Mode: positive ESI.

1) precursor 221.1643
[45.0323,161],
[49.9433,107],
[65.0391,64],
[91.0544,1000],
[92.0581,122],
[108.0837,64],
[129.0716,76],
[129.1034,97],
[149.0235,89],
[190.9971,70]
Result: The ion is C13H21N2O+. A better scan would help confirm this. (p = 0.97). Retention time: 1025 s.
Fragment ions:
91.0544 C7H7+ (loss of C6H14N2O)
65.0391 C5H5+ (loss of C8H16N2O)
45.0323 C2H5O+ (loss of C11H16N2)

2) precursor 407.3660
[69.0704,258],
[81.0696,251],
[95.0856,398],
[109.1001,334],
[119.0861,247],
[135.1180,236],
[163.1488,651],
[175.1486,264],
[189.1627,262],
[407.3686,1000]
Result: Tentative composition C30H47+. (p = 0.68). Retention time: 1032 s.
Fragment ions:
407.3686 precursor
189.1627 C14H21+
175.1486 C13H19+
163.1488 C12H19+
119.0861 C9H11+
109.1001 C8H13+
95.0856 C7H11+
81.0696 C6H9+
69.0704 C5H9+
Structure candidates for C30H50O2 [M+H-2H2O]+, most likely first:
Uvaol, CC1CCC2(CO)CCC3(C)C(=CCC4C5(C)CCC(O)C(C)(C)C5CCC43C)C2C1C, p=0.30
other, p=0.70

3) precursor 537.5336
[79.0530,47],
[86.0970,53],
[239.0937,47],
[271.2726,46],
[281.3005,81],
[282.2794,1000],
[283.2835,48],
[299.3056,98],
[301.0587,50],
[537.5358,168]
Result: [M+H]+ of C34H68N2O2; a weak lead is N-[2-(hexadecanoylamino)ethyl]hexadecanamide, CCCCCCCCCCCCCCCC(=O)NCCNC(=O)CCCCCCCCCCCCCCC or something close to it. (p = 0.68). Retention time: 1033 s.
Fragment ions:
537.5358 precursor
299.3056 C18H39N2O+
282.2794 C18H36NO+
271.2726 C16H35N2O+
86.0970 C5H12N+
79.0530 C6H7+
Structure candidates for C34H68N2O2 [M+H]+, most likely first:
N-[2-(hexadecanoylamino)ethyl]hexadecanamide, CCCCCCCCCCCCCCCC(=O)NCCNC(=O)CCCCCCCCCCCCCCC, p=0.68
other, p=0.32

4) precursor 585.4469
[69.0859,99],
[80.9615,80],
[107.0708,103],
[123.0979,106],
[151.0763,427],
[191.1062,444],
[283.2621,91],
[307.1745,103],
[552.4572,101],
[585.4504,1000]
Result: Low-mass fragments fit 151.0763 C9H11O2+, 107.0708 C4H11O3+. Retention time: 1038 s.

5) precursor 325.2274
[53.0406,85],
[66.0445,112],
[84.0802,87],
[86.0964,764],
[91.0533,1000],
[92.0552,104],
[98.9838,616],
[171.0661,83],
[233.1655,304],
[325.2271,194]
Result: [M]+ of C21H29N2O, probably Denatonium, CC[N+](CC)(CC(=O)Nc1c(C)cccc1C)Cc1ccccc1. (p = 0.87). Retention time: 1043 s.
Fragment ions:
325.2271 precursor
233.1655 C14H21N2O+ (loss of C7H8)
91.0533 C7H7+ benzyl/tropylium
86.0964 C5H12N+
84.0802 C5H10N+
Structure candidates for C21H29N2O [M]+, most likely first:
Denatonium, CC[N+](CC)(CC(=O)Nc1c(C)cccc1C)Cc1ccccc1, p=0.87
other, p=0.13

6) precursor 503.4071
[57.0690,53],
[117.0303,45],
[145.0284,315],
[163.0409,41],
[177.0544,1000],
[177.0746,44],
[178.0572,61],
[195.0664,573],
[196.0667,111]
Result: Tentative composition C32H55O4+. A better scan would help confirm this. (p = 0.73). Retention time: 1045 s.
Fragment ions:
177.0544 C10H9O3+
145.0284 C9H5O2+
57.0690 C4H9+

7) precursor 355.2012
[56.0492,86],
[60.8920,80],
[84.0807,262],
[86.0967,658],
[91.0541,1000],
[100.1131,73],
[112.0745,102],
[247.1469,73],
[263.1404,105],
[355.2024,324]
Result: Tentative composition C21H27N2O3+. A better scan would help confirm this. (p = 0.81). Retention time: 1048 s.
Fragment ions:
355.2024 precursor
263.1404 C14H19N2O3+ (loss of C7H8)
247.1469 C19H19+ (loss of C2H8N2O3)
112.0745 C6H10NO+
100.1131 C6H14N+
91.0541 C7H7+
86.0967 C5H12N+
84.0807 C5H10N+
56.0492 C3H6N+

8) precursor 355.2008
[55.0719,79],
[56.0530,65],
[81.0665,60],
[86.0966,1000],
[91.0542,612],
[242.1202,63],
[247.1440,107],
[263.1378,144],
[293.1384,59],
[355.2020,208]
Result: Tentative formulas, best first: C21H27N2O3+ 0.61. Top candidate: [M+H]+ of C21H26N2O3. Assuming C21H27N2O3+: main product ions: 263.1378 C14H19N2O3+, 247.1440 C14H19N2O2+, 91.0542 C7H7+, 86.0966 C5H12N+. Retention time: 1074 s.

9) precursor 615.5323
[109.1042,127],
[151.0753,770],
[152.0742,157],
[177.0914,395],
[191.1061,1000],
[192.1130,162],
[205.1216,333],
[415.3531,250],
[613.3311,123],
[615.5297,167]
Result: Tentative composition C40H71O4+. (p = 0.83). Retention time: 1075 s.
Fragment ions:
615.5297 precursor
415.3531 C28H47O2+
205.1216 C13H17O2+
192.1130 C12H16O2+•
191.1061 C12H15O2+
177.0914 C11H13O2+
151.0753 C9H11O2+

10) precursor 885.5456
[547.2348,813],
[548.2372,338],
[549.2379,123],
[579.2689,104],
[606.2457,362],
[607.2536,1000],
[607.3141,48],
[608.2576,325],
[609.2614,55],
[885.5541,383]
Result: Ion C55H73N4O6+, likely [M+H]+ of C55H72N4O6; structure open. (p = 0.88). Retention time: 1076 s.
Fragment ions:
885.5541 precursor
607.3141 C38H43N2O5+
607.2536 C35H35N4O6+
606.2457 C35H34N4O6+•
579.2689 C37H39O6+
547.2348 C33H31N4O4+
Structure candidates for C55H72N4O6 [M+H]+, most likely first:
C=CC1=C(C)C2=NC1=CC1=NC(=C(CC)C1=CO)C=c1[nH]c3c(c1C)C(=O)C(C(=O)OC)C=3C1=NC(=C2)C(C)C1CCC(=O)OCC=C(C)CCCC(C)CCCC(C)CCCC(C)C, p=0.30
C=CC1=C(C)C2=NC1=CC1=NC(=CC3=NC4=C(C5=NC(=C2)C(C)C5CCC(=O)OCC=C(C)CCCC(C)CCCC(C)CCCC(C)C)C(O)(C(=O)OC)C(=O)C4=C3C)C(CC)=C1C, p=0.07
C=CC1=C2C=C3N=C(C=c4[nH]c5c(c4C)C(=O)C(C(=O)OC)C=5C4=NC(=CC(=N2)C1=CO)C(C)C4CCC(=O)OCC=C(C)CCCC(C)CCCC(C)CCCC(C)C)C(CC)=C3C, p=0.04
other, p=0.59

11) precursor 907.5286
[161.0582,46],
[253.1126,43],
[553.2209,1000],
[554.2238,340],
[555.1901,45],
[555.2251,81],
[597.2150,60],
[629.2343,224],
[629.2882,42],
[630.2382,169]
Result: Tentative composition C55H72N4NaO6+. (p = 0.51). Retention time: 1076 s.
Fragment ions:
253.1126 C7H17N4O6+
Structure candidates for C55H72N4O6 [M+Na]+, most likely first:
Pheophytin-b, C=Cc1c(C)c2cc3nc(c4c5[nH]c(cc6nc(cc1[nH]2)C(C=O)=C6CC)c(C)c5C(=O)C4C(=O)OC)C(CCC(=O)OCC=C(C)CCCC(C)CCCC(C)CCCC(C)C)C3C, p=0.12
other, p=0.88

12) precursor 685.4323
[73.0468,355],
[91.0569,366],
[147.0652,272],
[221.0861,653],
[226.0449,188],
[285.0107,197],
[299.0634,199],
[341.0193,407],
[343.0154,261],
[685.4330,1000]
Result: The ion is C42H63NaO4P+. This ion alone may not settle the call. Retention time: 1077 s.

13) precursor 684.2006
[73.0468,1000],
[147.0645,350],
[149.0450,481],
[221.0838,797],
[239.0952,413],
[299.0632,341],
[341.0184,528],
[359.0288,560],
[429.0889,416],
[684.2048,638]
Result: Likely siloxane background ion. (p = 0.95). Retention time: 1078 s.

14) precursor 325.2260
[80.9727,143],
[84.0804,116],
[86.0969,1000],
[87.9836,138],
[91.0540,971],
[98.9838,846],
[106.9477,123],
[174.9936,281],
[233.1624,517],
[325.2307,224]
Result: The ion is C21H29N2O+. A better scan would help confirm this. Much of the strong signal is not assigned to this ion. Retention time: 1102 s.

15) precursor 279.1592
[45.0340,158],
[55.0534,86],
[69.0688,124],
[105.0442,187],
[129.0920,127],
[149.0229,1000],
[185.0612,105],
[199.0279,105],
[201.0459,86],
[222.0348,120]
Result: Ion C16H23O4+, likely [M+H]+ of C16H22O4; structure open. (p = 0.87). Retention time: 1104 s.
Fragment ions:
149.0229 C8H5O3+ (loss of C8H18O)
129.0920 C7H13O2+ (loss of C9H10O2)
69.0688 C5H9+
55.0534 C4H7+
45.0340 C2H5O+
Structure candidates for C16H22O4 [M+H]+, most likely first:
Dibutyl phthalate, CCCCOC(=O)c1ccccc1C(=O)OCCCC, p=0.19
2-O-butan-2-yl 1-O-butyl benzene-1,2-dicarboxylate, CCCCOC(=O)c1ccccc1C(=O)OC(C)CC, p=0.03
other, p=0.78

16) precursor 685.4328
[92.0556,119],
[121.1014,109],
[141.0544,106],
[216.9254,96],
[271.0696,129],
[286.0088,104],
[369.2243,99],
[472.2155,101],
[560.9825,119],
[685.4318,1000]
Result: The ion is C42H63NaO4P+. This ion alone may not settle the call. Retention time: 1105 s.

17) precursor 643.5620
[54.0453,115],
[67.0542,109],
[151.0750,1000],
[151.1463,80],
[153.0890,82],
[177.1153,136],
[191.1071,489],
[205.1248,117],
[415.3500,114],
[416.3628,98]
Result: Tentative composition C42H75O4+. (p = 0.59). Retention time: 1110 s.
Fragment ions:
191.1071 C12H15O2+
151.0750 C9H11O2+
67.0542 C5H7+

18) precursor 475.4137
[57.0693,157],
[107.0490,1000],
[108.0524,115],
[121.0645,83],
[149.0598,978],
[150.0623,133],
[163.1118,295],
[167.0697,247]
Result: [M+H]+ of C31H54O3; a weak lead is octadecyl 3-(3-tert-butyl-4-hydroxyphenyl)propanoate, CCCCCCCCCCCCCCCCCCOC(=O)CCc1ccc(O)c(C(C)(C)C)c1 or something close to it. (p = 0.51). Retention time: 1114 s.
Fragment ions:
167.0697 C9H11O3+
163.1118 C11H15O+
149.0598 C9H9O2+
121.0645 C8H9O+
107.0490 C7H7O+
57.0693 C4H9+
Structure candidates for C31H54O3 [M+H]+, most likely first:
octadecyl 3-(3-tert-butyl-4-hydroxyphenyl)propanoate, CCCCCCCCCCCCCCCCCCOC(=O)CCc1ccc(O)c(C(C)(C)C)c1, p=0.51
tetradecyl 3-(3,5-ditert-butyl-4-hydroxyphenyl)propanoate, CCCCCCCCCCCCCCOC(=O)CCc1cc(C(C)(C)C)c(O)c(C(C)(C)C)c1, p=0.04
other, p=0.45

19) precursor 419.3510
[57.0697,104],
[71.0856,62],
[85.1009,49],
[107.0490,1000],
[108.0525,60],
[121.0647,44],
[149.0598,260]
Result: Ion C27H47O3+, likely [M+H]+ of C27H46O3; structure open. (p = 0.97). Retention time: 1115 s.
Fragment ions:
149.0598 C9H9O2+
121.0647 C8H9O+
107.0490 C7H7O+
85.1009 C6H13+
71.0856 C5H11+
57.0697 C4H9+
Structure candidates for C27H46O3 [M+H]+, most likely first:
octadecyl 3-(4-hydroxyphenyl)propanoate, CCCCCCCCCCCCCCCCCCOC(=O)CCc1ccc(O)cc1, p=0.29
other, p=0.71

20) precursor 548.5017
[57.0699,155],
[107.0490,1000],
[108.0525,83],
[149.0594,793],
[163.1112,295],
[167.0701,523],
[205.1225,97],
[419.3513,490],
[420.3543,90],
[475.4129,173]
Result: [M+NH4]+ of C35H62O3; probably Irganox 1076, CCCCCCCCCCCCCCCCCCOC(=O)CCc1cc(C(C)(C)C)c(O)c(C(C)(C)C)c1 or a near isomer. Likely class: Fatty Acyls. (p = 0.80). Retention time: 1116 s.
Fragment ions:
475.4129 C31H55O3+ (loss of C4H11N)
419.3513 C27H47O3+ (loss of C8H19N)
205.1225 C13H17O2+
167.0701 C9H11O3+
163.1112 C11H15O+
149.0594 C9H9O2+
107.0490 C7H7O+
57.0699 C4H9+
Structure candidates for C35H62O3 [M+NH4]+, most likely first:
Irganox 1076, CCCCCCCCCCCCCCCCCCOC(=O)CCc1cc(C(C)(C)C)c(O)c(C(C)(C)C)c1, p=0.80
other, p=0.20

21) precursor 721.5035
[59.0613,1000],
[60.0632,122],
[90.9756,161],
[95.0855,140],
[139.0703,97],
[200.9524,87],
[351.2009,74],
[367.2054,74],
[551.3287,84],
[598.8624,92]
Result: Low-mass fragments fit 95.0855 C7H11+, 59.0613 C2H7N2+. Retention time: 1120 s.

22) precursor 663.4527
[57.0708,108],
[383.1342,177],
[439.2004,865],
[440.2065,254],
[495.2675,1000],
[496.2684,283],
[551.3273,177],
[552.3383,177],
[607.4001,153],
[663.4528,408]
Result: [M+H]+ of C42H63O4P; best candidate, uncertain: Tris(2,4-di-tert-butylphenyl)phosphate, CC(C)(C)c1ccc(OP(=O)(Oc2ccc(C(C)(C)C)cc2C(C)(C)C)Oc2ccc(C(C)(C)C)cc2C(C)(C)C)c(C(C)(C)C)c1. (p = 0.52). Retention time: 1122 s.
Fragment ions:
663.4528 precursor
552.3383 C34H49O4P+•
551.3273 C34H48O4P+ (loss of C8H16)
495.2675 C30H40O4P+ (loss of C12H24)
439.2004 C26H32O4P+
57.0708 C4H9+
Structure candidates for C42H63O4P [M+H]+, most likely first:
Tris(2,4-di-tert-butylphenyl)phosphate, CC(C)(C)c1ccc(OP(=O)(Oc2ccc(C(C)(C)C)cc2C(C)(C)C)Oc2ccc(C(C)(C)C)cc2C(C)(C)C)c(C(C)(C)C)c1, p=0.52
tris(2,6-ditert-butylphenyl) phosphate, CC(C)(C)c1cccc(C(C)(C)C)c1OP(=O)(Oc1c(C(C)(C)C)cccc1C(C)(C)C)Oc1c(C(C)(C)C)cccc1C(C)(C)C, p=0.06
tris(2,5-ditert-butylphenyl) phosphate, CC(C)(C)c1ccc(C(C)(C)C)c(OP(=O)(Oc2cc(C(C)(C)C)ccc2C(C)(C)C)Oc2cc(C(C)(C)C)ccc2C(C)(C)C)c1, p=0.05
tris(3,5-ditert-butylphenyl) phosphate, CC(C)(C)c1cc(OP(=O)(Oc2cc(C(C)(C)C)cc(C(C)(C)C)c2)Oc2cc(C(C)(C)C)cc(C(C)(C)C)c2)cc(C(C)(C)C)c1, p=0.04
tris(3,4-ditert-butylphenyl) phosphate, CC(C)(C)c1ccc(OP(=O)(Oc2ccc(C(C)(C)C)c(C(C)(C)C)c2)Oc2ccc(C(C)(C)C)c(C(C)(C)C)c2)cc1C(C)(C)C, p=0.03
other, p=0.30

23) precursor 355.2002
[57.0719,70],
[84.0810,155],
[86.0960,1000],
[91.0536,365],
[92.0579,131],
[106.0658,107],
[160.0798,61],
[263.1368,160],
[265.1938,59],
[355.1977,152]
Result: Tentative composition C21H27N2O3+. A better scan would help confirm this. (p = 0.83). Retention time: 1125 s.
Fragment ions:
355.1977 precursor
265.1938 C20H25+ (loss of CH2N2O3)
263.1368 C14H19N2O3+ (loss of C7H8)
106.0658 C7H8N+
91.0536 C7H7+
86.0960 C5H12N+
84.0810 C5H10N+

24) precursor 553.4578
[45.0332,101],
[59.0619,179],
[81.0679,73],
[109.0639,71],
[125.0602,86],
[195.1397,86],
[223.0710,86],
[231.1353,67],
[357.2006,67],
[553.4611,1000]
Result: The ion is C35H62NaO3+. This ion alone may not settle the call. Retention time: 1127 s.

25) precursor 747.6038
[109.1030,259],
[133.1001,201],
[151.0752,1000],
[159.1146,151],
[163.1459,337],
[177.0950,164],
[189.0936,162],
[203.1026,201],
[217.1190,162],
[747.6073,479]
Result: Not annotated. Retention time: 1129 s.

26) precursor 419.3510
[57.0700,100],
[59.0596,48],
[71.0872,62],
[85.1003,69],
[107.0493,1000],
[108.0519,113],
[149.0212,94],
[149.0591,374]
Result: Ion C27H47O3+, likely [M+H]+ of C27H46O3; structure open. (p = 0.95). Retention time: 1140 s.
Fragment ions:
149.0591 C9H9O2+
107.0493 C7H7O+
85.1003 C6H13+
57.0700 C4H9+
Structure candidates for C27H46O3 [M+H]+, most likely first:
octadecyl 3-(4-hydroxyphenyl)propanoate, CCCCCCCCCCCCCCCCCCOC(=O)CCc1ccc(O)cc1, p=0.29
other, p=0.71

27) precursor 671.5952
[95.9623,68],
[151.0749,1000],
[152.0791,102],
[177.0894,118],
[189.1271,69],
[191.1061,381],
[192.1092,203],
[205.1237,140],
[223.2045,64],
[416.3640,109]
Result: Tentative composition C44H79O4+. (p = 0.72). Retention time: 1142 s.
Fragment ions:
416.3640 C28H48O2+•
223.2045 C15H27O+
191.1061 C12H15O2+
189.1271 C13H17O+
177.0894 C11H13O2+
151.0749 C9H11O2+

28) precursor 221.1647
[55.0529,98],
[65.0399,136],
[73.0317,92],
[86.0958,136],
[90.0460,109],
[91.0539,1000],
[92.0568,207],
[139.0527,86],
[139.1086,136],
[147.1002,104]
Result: Ion C13H21N2O+, likely [M+H]+ of C13H20N2O; structure open. (p = 0.70). Retention time: 1143 s.
Fragment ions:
91.0539 C7H7+ (loss of C6H14N2O)
90.0460 C7H6+•
86.0958 C5H12N+ (loss of C8H9NO)
55.0529 C4H7+ (loss of C9H14N2O)

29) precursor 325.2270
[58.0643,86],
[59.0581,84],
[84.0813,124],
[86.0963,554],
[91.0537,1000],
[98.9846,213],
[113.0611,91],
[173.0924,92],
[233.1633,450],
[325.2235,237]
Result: [M]+ of C21H29N2O, probably Denatonium, CC[N+](CC)(CC(=O)Nc1c(C)cccc1C)Cc1ccccc1. (p = 0.86). Retention time: 1153 s.
Fragment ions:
325.2235 precursor
233.1633 C14H21N2O+ (loss of C7H8)
91.0537 C7H7+ benzyl/tropylium
86.0963 C5H12N+
84.0813 C5H10N+
58.0643 C3H8N+
Structure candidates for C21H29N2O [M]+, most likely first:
Denatonium, CC[N+](CC)(CC(=O)Nc1c(C)cccc1C)Cc1ccccc1, p=0.86
other, p=0.14

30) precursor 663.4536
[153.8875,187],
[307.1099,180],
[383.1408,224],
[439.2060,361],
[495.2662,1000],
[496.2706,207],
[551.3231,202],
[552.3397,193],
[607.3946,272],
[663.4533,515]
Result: [M+H]+ of C42H63O4P; probably Tris(2,4-di-tert-butylphenyl)phosphate, CC(C)(C)c1ccc(OP(=O)(Oc2ccc(C(C)(C)C)cc2C(C)(C)C)Oc2ccc(C(C)(C)C)cc2C(C)(C)C)c(C(C)(C)C)c1 or a near isomer. (p = 0.78). Retention time: 1163 s.
Fragment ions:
663.4533 precursor
607.3946 C38H56O4P+ (loss of C4H8)
552.3397 C34H49O4P+•
551.3231 C34H48O4P+ (loss of C8H16)
495.2662 C30H40O4P+ (loss of C12H24)
383.1408 C22H24O4P+
Structure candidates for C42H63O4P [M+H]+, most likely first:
Tris(2,4-di-tert-butylphenyl)phosphate, CC(C)(C)c1ccc(OP(=O)(Oc2ccc(C(C)(C)C)cc2C(C)(C)C)Oc2ccc(C(C)(C)C)cc2C(C)(C)C)c(C(C)(C)C)c1, p=0.48
tris(2,3-ditert-butylphenyl) phosphate, CC(C)(C)c1cccc(OP(=O)(Oc2cccc(C(C)(C)C)c2C(C)(C)C)Oc2cccc(C(C)(C)C)c2C(C)(C)C)c1C(C)(C)C, p=0.08
tris(3,4-ditert-butylphenyl) phosphate, CC(C)(C)c1ccc(OP(=O)(Oc2ccc(C(C)(C)C)c(C(C)(C)C)c2)Oc2ccc(C(C)(C)C)c(C(C)(C)C)c2)cc1C(C)(C)C, p=0.07
tris(2,6-ditert-butylphenyl) phosphate, CC(C)(C)c1cccc(C(C)(C)C)c1OP(=O)(Oc1c(C(C)(C)C)cccc1C(C)(C)C)Oc1c(C(C)(C)C)cccc1C(C)(C)C, p=0.07
tris(2,5-ditert-butylphenyl) phosphate, CC(C)(C)c1ccc(C(C)(C)C)c(OP(=O)(Oc2cc(C(C)(C)C)ccc2C(C)(C)C)Oc2cc(C(C)(C)C)ccc2C(C)(C)C)c1, p=0.05
other, p=0.25

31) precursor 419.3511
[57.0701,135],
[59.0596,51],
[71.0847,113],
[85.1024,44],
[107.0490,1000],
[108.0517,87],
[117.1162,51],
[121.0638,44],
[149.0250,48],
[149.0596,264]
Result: Ion C27H47O3+, likely [M+H]+ of C27H46O3; structure open. Likely class: Fatty Acyls. (p = 0.94). Retention time: 1167 s.
Fragment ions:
149.0596 C9H9O2+
121.0638 C8H9O+
107.0490 C7H7O+
71.0847 C5H11+
57.0701 C4H9+
Structure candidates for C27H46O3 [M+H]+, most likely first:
octadecyl 3-(4-hydroxyphenyl)propanoate, CCCCCCCCCCCCCCCCCCOC(=O)CCc1ccc(O)cc1, p=0.29
other, p=0.71

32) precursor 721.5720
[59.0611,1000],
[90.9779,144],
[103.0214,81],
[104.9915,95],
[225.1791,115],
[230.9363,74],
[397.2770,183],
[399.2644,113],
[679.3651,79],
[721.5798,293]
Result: Tentative composition C42H82NaO5S+. This ion alone may not settle the call. Much of the strong signal is not assigned to this ion. Retention time: 1167 s.

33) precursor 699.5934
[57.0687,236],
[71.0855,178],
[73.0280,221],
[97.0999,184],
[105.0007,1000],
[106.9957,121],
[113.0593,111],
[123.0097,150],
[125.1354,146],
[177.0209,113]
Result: Ion C42H83O5S+, likely [M+H]+ of C42H82O5S; structure open. A better scan would help confirm this. (p = 0.81). Retention time: 1169 s.
Fragment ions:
177.0209 C6H9O4S+
123.0097 C3H7O3S+
113.0593 C6H9O2+
105.0007 C3H5O2S+
97.0999 C7H13+
73.0280 C3H5O2+
71.0855 C5H11+
57.0687 C4H9+
Structure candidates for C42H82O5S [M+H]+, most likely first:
octadecyl 3-(3-octadecoxy-3-oxopropyl)sulfinylpropanoate, CCCCCCCCCCCCCCCCCCOC(=O)CCS(=O)CCC(=O)OCCCCCCCCCCCCCCCCCC, p=0.30
CC(C)CCCCCCCCCCCCCCCOC(=O)CC[S+]([O-])CCC(=O)OCCCCCCCCCCCCCCCC(C)C (in silico), p=0.03
other, p=0.67

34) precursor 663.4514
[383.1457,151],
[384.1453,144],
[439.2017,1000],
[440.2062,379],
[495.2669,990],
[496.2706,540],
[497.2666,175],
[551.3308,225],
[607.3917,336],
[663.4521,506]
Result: Ion C42H64O4P+, likely [M+H]+ of C42H63O4P; structure open. Likely class: Organic phosphoric acids and derivatives. (p = 0.85). Retention time: 1188 s.
Fragment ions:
663.4521 precursor
607.3917 C38H56O4P+ (loss of C4H8)
551.3308 C34H48O4P+ (loss of C8H16)
496.2706 C30H41O4P+•
495.2669 C30H40O4P+ (loss of C12H24)
439.2017 C26H32O4P+
384.1453 C22H25O4P+•
Structure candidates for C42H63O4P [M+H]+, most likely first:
Tris(2,4-di-tert-butylphenyl)phosphate, CC(C)(C)c1ccc(OP(=O)(Oc2ccc(C(C)(C)C)cc2C(C)(C)C)Oc2ccc(C(C)(C)C)cc2C(C)(C)C)c(C(C)(C)C)c1, p=0.42
tris(2,6-ditert-butylphenyl) phosphate, CC(C)(C)c1cccc(C(C)(C)C)c1OP(=O)(Oc1c(C(C)(C)C)cccc1C(C)(C)C)Oc1c(C(C)(C)C)cccc1C(C)(C)C, p=0.12
tris(2,5-ditert-butylphenyl) phosphate, CC(C)(C)c1ccc(C(C)(C)C)c(OP(=O)(Oc2cc(C(C)(C)C)ccc2C(C)(C)C)Oc2cc(C(C)(C)C)ccc2C(C)(C)C)c1, p=0.08
tris(2,3-ditert-butylphenyl) phosphate, CC(C)(C)c1cccc(OP(=O)(Oc2cccc(C(C)(C)C)c2C(C)(C)C)Oc2cccc(C(C)(C)C)c2C(C)(C)C)c1C(C)(C)C, p=0.06
other, p=0.32

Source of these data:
Organism or sample type: Nepenthes x ventrata
MS platform: Bruker Daltonics maXis series
Run details: treatment: untreated (no prey); time: 72 h; method: diluted 1:10 injection, positive mode; material: leaf blade; extract: non-polar (MTBE)
Project: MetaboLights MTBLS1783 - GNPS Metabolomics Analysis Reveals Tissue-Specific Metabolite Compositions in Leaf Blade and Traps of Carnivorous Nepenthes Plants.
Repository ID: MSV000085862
